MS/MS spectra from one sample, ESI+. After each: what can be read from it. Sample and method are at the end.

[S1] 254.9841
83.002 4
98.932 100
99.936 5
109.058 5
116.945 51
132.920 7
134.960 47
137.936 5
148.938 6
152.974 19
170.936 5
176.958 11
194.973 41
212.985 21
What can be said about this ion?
Reads as inorganic or metal-containing ion. Confidence 0.80. Observed at 4.3 min.

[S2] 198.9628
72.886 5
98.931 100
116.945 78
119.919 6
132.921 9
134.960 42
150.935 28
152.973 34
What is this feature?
Reads as inorganic or metal-containing ion. Confidence 0.80. Observed at 4.3 min.

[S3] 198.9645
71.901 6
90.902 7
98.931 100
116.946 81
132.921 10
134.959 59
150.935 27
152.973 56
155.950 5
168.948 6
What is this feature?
Reads as inorganic or metal-containing ion. Confidence 0.80. Observed at 4.4 min.

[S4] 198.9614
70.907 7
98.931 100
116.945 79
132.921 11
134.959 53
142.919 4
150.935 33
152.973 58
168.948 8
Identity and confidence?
Reads as inorganic or metal-containing ion. Confidence 0.80. Observed at 4.5 min.

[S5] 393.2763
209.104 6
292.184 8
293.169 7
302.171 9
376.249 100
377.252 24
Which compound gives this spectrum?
Neutral losses: NH3 to 376.249. Formula candidates: C22H37N2O4+, score 0.84. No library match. Observed at 4.6 min.

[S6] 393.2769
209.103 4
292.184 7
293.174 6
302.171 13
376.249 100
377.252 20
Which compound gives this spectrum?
Neutral losses: NH3 to 376.249. Formula candidates: C22H37N2O4+, score 0.82. Assuming C22H37N2O4+: main product ions: 376.249 C22H34NO4+, 293.174 C17H25O4+. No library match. Observed at 4.6 min.

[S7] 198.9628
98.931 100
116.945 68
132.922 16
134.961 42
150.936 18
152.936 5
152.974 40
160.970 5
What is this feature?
Reads as inorganic or metal-containing ion. Confidence 0.80. Observed at 4.8 min.

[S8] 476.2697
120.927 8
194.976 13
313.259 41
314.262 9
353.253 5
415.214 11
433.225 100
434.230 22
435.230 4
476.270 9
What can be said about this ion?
Formula candidates: C23H42NO7S+, score 0.17. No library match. Observed at 5.0 min.

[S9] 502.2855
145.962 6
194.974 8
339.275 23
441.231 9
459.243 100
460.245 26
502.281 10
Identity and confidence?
Formula candidates: C25H44NO7S+, score 0.27. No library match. Observed at 5.2 min.

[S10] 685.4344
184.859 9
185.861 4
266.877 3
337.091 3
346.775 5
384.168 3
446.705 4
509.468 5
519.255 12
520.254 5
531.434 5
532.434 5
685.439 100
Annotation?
Tentative composition C42H63NaO4P+. This ion alone may not settle the call. Observed at 6.4 min.

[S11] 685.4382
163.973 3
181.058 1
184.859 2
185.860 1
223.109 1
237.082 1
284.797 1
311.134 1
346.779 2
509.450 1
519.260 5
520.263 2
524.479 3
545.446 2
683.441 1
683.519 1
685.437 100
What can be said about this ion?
Tentative composition C42H63NaO4P+. This ion alone may not settle the call. Observed at 6.7 min.

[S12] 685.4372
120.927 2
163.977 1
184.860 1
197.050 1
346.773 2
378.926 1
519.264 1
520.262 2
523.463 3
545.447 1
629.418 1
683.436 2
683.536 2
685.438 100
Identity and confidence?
Composition C42H63NaO4P+; not identified further. This ion alone may not settle the call. Observed at 6.7 min.

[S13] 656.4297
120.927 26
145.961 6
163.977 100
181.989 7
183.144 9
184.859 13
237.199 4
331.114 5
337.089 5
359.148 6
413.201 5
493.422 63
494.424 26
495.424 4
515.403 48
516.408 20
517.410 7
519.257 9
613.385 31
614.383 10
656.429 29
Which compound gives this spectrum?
Tentative composition C33H64NNaO8P+. Likely class: Glycerophospholipids. Confidence 0.87. Observed at 6.8 min.
Peak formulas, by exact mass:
  m/z 145.961 CH2NNaO4P+
  m/z 613.385 C31H59NaO8P+ (loss of C2H5N)
  m/z 614.383 C30H58NNaO8P+ (loss of C3H6)
  m/z 656.429 C33H64NNaO8P+ precursor

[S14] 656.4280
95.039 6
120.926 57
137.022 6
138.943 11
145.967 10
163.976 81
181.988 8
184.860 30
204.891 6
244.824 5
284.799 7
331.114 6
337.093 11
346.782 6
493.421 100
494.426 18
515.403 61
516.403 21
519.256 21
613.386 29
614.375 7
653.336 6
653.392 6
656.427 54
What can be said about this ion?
Probably PE 28:1, C33H64NO8P, as [M+Na]+. Confidence 0.86. Observed at 6.9 min.
Peak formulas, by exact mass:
  m/z 138.943 CO6P+
  m/z 163.976 C3H3NO5P+
  m/z 515.403 C31H56NaO4+
  m/z 613.386 C31H59NaO8P+ (loss of C2H5N)
  m/z 614.375 C30H58NNaO8P+ (loss of C3H6)
  m/z 656.427 C33H64NNaO8P+ precursor

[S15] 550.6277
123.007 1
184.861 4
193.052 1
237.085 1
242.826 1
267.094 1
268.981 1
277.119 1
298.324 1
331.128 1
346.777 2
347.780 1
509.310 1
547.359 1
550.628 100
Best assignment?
Reads as inorganic or metal-containing ion. This scan alone may not settle the call. Confidence 0.73. Observed at 6.9 min.

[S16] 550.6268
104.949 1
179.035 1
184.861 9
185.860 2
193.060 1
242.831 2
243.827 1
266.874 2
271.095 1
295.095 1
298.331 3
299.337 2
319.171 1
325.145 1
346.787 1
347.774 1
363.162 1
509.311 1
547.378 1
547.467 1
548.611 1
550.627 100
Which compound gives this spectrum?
Reads as inorganic or metal-containing ion. This scan alone may not settle the call. Confidence 0.76. Observed at 6.9 min.

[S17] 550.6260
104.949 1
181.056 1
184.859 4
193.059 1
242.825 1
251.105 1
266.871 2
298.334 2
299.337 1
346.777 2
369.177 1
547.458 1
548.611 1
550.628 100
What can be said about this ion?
Reads as inorganic or metal-containing ion. This scan alone may not settle the call. Confidence 0.76. Observed at 7.0 min.

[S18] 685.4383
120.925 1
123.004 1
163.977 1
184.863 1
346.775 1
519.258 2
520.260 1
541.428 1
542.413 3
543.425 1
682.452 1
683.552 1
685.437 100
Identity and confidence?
Composition C42H63NaO4P+; not identified further. This ion alone may not settle the call. Observed at 7.3 min.

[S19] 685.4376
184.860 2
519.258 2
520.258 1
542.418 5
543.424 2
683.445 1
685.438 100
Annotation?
Tentative composition C42H63NaO4P+. This ion alone may not settle the call. Observed at 7.3 min.

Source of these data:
Organism or sample type: Pseudomonas fluorescens
Acquired on: impact HD
Study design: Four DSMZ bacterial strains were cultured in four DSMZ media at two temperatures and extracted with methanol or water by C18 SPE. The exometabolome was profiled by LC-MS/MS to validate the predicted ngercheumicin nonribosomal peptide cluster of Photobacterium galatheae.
Setting: growth temperature 28 C
Strain: DSM 106121
Extract: water
Medium: DSMZ medium 1
Study: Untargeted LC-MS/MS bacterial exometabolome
